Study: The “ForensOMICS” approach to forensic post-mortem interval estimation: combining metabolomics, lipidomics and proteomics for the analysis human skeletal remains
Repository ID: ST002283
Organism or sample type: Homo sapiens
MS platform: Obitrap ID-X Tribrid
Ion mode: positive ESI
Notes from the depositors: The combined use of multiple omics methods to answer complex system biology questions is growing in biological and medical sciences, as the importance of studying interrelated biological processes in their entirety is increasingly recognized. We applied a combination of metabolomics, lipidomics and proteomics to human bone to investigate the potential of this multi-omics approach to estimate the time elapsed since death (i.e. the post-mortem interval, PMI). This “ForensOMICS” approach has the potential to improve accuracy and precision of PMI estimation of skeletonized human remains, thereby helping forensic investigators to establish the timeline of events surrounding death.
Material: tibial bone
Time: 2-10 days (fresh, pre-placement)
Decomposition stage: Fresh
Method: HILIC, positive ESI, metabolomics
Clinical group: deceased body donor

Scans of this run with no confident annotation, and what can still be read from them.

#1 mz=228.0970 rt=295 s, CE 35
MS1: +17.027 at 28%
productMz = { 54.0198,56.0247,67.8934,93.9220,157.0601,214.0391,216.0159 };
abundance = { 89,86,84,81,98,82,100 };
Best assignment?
Composition C9H14N3O4+; not identified further. This scan alone may not settle the call.

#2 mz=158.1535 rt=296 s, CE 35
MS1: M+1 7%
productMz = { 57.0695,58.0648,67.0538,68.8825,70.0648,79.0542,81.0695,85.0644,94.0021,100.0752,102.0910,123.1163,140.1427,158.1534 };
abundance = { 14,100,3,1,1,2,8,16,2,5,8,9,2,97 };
label = ["C4H9+ loss of C5H11NO","C3H8N+ loss of C6H12O","","","","","C6H9+ loss of C3H11NO","C5H9O+ loss of C4H11N","","C5H10NO+ loss of C4H10","C5H12NO+ loss of C4H8","C9H15+ loss of H2O + NH3","","C9H20NO+ (precursor)"]
What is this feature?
[M+H]+ of C9H19NO, probably 2,2,6,6-Tetramethyl-4-piperidinol, CC1(C)CC(O)CC(C)(C)N1.
Ranked candidates for C9H19NO [M+H]+: 2,2,6,6-Tetramethyl-4-piperidinol, CC1(C)CC(O)CC(C)(C)N1, p=0.76; other, p=0.24

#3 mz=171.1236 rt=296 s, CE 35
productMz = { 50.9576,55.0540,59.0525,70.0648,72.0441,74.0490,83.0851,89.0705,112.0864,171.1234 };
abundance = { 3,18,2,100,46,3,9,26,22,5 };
label = ["","C4H7+ loss of C3H8N4O","","C4H8N+ loss of C3H7N3O","C3H6NO+ loss of C4H9N3","","","C3H9N2O+ loss of C4H6N2","C5H10N3+ loss of C2H5NO","C7H15N4O+ (precursor)"]
Annotation?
Ion C7H15N4O+, likely [M+H]+ of C7H14N4O; structure open. The spectrum may be mixed.
Ranked candidates for C7H14N4O [M+H]+: CC(=O)NC1CCCN1C(=N)N (in silico), p=0.14; CC(=O)NCCC1CN=C(N)N1, p=0.06; CNC(=O)C1CCCN1C(=N)N (in silico), p=0.03; N=C(N)N1CCCC1CC(N)=O (in silico), p=0.03; other, p=0.74

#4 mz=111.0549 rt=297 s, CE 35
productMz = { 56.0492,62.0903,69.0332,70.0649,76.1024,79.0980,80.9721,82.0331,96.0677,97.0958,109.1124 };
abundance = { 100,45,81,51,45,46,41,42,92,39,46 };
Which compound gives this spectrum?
Ion formula probably C5H7N2O+. The spectrum may be mixed.

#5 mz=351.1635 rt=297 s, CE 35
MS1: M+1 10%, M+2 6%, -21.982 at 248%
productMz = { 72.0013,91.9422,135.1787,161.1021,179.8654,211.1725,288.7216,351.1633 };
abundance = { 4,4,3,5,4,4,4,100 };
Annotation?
Composition C14H24N4NaO5+; not identified further. Another ion of the same compound would help confirm this.

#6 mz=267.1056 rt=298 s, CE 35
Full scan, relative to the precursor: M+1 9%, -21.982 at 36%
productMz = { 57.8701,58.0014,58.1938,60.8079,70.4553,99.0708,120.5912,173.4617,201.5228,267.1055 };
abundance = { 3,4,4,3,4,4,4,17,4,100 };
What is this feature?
Composition C9H16N4NaO4+; not identified further. Another ion of the same compound would help confirm this.

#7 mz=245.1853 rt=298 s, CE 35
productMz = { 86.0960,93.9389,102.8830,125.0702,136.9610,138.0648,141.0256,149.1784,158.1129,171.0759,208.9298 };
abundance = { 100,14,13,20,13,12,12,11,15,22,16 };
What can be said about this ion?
Ion formula probably C12H25N2O3+. The spectrum may be mixed.

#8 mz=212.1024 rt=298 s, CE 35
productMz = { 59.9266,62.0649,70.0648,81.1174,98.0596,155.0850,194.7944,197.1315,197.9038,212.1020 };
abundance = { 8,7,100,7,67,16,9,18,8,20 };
label = ["","","C4H8N+ loss of C5H6N2O3","","C5H8NO+ loss of C4H6N2O2","","","","","C9H14N3O3+ (precursor)"]
Annotation?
Composition C9H14N3O3+; not identified further. This scan alone may not settle the call.

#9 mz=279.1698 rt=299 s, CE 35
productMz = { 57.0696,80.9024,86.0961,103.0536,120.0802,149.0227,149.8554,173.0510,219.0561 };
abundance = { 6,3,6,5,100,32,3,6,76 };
label = ["C4H9+","","C5H12N+ loss of C10H11NO3","C8H7+ loss of C7H16N2O3","C8H10N+ loss of C7H13NO3","C8H5O3+ loss of C7H18N2","","",""]
What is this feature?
Tentatively H-Ile-Phe, CCC(C)C(N)C(=O)NC(Cc1ccccc1)C(=O)O or a related isomer (C15H22N2O3, [M+H]+). Likely class: Carboxylic acids and derivatives. The spectrum may be mixed.
Ranked candidates for C15H22N2O3 [M+H]+: H-Leu-Phe-OH, CC(C)CC(N)C(=O)NC(Cc1ccccc1)C(=O)O, p=0.12; H-Phe-Leu-OH, CC(C)CC(NC(=O)C(N)Cc1ccccc1)C(=O)O, p=0.06; H-Ile-Phe, CCC(C)C(N)C(=O)NC(Cc1ccccc1)C(=O)O, p=0.05; Phenylalanylisoleucine, CCC(C)C(NC(=O)C(N)Cc1ccccc1)C(=O)O, p=0.03; other, p=0.74

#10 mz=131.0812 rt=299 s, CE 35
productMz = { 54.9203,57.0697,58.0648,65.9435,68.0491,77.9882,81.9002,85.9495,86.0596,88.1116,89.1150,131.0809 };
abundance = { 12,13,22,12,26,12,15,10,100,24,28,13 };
label = ["","C4H9+ loss of CH2N2O2","C3H8N+ loss of C2H3NO2","","C4H6N+ loss of CH5NO2","","","","C4H8NO+ loss of CH3NO","","","C5H11N2O2+ (precursor)"]
Identity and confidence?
Ion C5H11N2O2+, likely [M+H]+ of C5H10N2O2; structure open. This scan alone may not settle the call. The spectrum may be mixed.

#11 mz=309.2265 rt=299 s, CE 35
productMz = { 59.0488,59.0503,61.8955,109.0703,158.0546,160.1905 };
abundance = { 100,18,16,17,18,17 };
label = ["C3H7O+","","","","",""]
Identity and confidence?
Tentatively PPG (5), CC(O)COC(C)COC(C)COC(C)COC(C)CO (C15H32O6, [M+H]+).
Ranked candidates for C15H32O6 [M+H]+: PPG (5), CC(O)COC(C)COC(C)COC(C)COC(C)CO, p=0.57; other, p=0.43

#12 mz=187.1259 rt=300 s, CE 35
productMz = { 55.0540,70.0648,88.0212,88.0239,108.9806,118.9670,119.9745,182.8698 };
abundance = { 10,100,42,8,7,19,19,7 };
label = ["C4H7+ loss of C5H12N2S","C4H8N+ loss of C5H11NS","C3H6NS+ loss of C6H13N","","","","",""]
What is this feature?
Ion formula probably C9H19N2S+. The spectrum may be mixed.

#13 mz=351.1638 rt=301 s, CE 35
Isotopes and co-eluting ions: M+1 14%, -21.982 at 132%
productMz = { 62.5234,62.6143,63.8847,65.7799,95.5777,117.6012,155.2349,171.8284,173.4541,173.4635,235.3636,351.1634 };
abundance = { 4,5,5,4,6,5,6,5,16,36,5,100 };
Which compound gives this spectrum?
Composition C14H24N4NaO5+; not identified further. Another ion of the same compound would help confirm this.

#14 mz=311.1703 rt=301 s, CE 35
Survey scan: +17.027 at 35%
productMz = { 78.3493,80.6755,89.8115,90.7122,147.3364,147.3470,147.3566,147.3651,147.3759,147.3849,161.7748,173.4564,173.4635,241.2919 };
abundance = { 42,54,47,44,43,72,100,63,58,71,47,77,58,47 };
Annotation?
Ion formula probably C14H23N4O4+. This scan alone may not settle the call. Much of the strong signal is not assigned to this ion.

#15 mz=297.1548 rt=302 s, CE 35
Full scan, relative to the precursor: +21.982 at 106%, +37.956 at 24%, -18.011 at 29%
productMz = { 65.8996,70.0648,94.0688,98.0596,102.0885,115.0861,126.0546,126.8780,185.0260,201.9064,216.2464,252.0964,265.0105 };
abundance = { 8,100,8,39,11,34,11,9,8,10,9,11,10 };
label = ["","C4H8N+","","C5H8NO+ loss of C8H13N3O3","","C5H11N2O+ loss of C8H10N2O3","C6H8NO2+ loss of C7H13N3O2","","","","","C11H14N3O4+ loss of C2H7N",""]
Which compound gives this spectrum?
Ion formula probably C13H21N4O4+.

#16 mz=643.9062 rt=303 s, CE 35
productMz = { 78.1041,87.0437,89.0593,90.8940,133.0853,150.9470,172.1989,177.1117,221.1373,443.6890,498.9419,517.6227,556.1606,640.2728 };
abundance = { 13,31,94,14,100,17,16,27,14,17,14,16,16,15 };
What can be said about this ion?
Formula: undetermined. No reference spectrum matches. The spectrum may be mixed.

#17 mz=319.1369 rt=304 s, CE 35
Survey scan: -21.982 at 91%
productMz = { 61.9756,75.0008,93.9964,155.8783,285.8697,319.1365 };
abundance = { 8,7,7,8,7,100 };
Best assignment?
Composition C13H20N4NaO4+; not identified further. Another ion of the same compound would help confirm this.

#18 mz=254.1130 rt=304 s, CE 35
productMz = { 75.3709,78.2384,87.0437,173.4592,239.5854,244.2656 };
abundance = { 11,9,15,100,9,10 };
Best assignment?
Ion formula probably C11H16N3O4+. This scan alone may not settle the call. Much of the strong signal is not assigned to this ion.

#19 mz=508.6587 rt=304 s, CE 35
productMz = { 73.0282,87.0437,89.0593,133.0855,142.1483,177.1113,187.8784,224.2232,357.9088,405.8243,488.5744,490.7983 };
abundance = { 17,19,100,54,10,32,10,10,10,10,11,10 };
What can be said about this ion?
Formula: undetermined. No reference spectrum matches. The spectrum may be mixed.

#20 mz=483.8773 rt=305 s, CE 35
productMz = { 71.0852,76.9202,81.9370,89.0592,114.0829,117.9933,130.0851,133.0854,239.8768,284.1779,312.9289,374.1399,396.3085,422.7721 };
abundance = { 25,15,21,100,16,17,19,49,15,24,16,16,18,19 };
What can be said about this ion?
Formula: undetermined. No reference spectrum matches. The spectrum may be mixed.

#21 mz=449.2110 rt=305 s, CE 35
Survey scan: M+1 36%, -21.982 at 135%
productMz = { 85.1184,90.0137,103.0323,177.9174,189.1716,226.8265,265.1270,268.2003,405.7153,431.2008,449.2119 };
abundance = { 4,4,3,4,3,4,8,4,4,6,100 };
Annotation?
Ion formula probably C18H30N6NaO6+. Another ion of the same compound would help confirm this.

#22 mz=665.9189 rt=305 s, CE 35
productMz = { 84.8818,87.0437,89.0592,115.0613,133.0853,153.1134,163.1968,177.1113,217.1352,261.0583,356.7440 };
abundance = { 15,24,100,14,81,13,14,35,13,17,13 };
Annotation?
Formula: undetermined. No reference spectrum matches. The spectrum may be mixed.

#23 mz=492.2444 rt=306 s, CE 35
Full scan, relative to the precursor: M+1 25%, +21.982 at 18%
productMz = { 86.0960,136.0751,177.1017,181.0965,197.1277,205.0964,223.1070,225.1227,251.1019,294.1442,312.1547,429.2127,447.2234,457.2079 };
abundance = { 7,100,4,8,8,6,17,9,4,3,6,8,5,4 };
label = ["C5H12N+","C8H10NO+","","C9H13N2O2+","C10H17N2O2+","C11H13N2O2+","C11H15N2O3+","C11H17N2O3+","","","C14H22N3O5+ loss of C9H12N2O2","C22H29N4O5+ loss of CH5NO2","C22H31N4O6+ loss of CH3NO",""]
What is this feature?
Ion C23H34N5O7+, likely [M+H]+ of C23H33N5O7; structure open. Likely class: Polypeptides.
Ranked candidates for C23H33N5O7 [M+H]+: CC(C)CC(NC(=O)C1CCC(=O)N1)C(=O)NC(CO)C(=O)NC(Cc1ccc(O)cc1)C(N)=O (in silico), p=0.14; other, p=0.86

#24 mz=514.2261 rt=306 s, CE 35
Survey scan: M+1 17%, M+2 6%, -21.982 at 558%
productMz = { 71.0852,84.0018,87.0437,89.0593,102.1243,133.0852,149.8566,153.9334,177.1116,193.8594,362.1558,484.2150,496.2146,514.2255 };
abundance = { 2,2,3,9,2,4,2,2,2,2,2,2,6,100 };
label = ["C5H11+","","C4H7O2+","C4H9O2+","","C6H13O3+","","","C8H17O4+","","C17H25NNaO6+ loss of C6H8N4O","C22H31N5NaO6+ loss of CH2O","C23H31N5NaO6+ loss of H2O","C23H33N5NaO7+ (precursor)"]
What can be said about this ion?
Ion formula probably C23H33N5NaO7+.

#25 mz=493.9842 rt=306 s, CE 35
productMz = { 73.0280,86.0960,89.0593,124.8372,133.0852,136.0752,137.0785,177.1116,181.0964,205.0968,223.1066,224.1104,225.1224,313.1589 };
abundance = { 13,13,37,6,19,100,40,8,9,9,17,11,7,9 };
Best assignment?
Formula: undetermined. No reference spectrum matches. The spectrum may be mixed.

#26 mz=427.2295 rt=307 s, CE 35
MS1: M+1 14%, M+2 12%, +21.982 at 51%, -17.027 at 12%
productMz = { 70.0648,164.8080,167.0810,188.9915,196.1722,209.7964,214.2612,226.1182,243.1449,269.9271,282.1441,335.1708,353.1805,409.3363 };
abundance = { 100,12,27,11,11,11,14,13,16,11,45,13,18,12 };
label = ["C4H8N+","","C8H11N2O2+","","","","","C10H16N3O3+","C10H19N4O3+ loss of C8H12N2O3","","C13H20N3O4+ loss of C5H11N3O2","C16H23N4O4+ loss of C2H8N2O2","C16H25N4O5+ loss of C2H6N2O",""]
What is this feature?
Ion C18H31N6O6+, likely [M+H]+ of C18H30N6O6; structure open.
Ranked candidates for C18H30N6O6 [M+H]+: CC(NC(=O)C1CCCN1C(=O)C1CCCN1C(=O)C(N)CO)C(=O)NCC(N)=O (in silico), p=0.06; CC(=O)NC(C)C(=O)NC(C)C(=O)N1CCCC1C(=O)NC(C)C(=O)NCC(N)=O (in silico), p=0.05; other, p=0.89

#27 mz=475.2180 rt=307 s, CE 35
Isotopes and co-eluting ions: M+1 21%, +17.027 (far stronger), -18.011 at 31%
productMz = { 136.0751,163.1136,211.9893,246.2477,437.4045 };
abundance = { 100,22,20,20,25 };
label = ["C8H10NO+","","","",""]
Best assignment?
Ion formula probably C23H31N4O7+. This scan alone may not settle the call.

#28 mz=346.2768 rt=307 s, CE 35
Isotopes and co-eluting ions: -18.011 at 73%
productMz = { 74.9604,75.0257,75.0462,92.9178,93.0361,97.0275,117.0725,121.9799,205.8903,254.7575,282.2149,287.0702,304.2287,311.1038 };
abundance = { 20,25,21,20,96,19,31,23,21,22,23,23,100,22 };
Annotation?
Precursor loses C3H6 to 304.2287. Formula candidates: C19H40NO2S+, score 0.12. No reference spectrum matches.

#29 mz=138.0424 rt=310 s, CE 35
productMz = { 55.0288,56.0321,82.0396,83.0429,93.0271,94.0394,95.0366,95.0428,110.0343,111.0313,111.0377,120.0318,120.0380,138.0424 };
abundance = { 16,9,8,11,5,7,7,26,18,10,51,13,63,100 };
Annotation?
Formula: undetermined. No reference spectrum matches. The spectrum may be mixed.
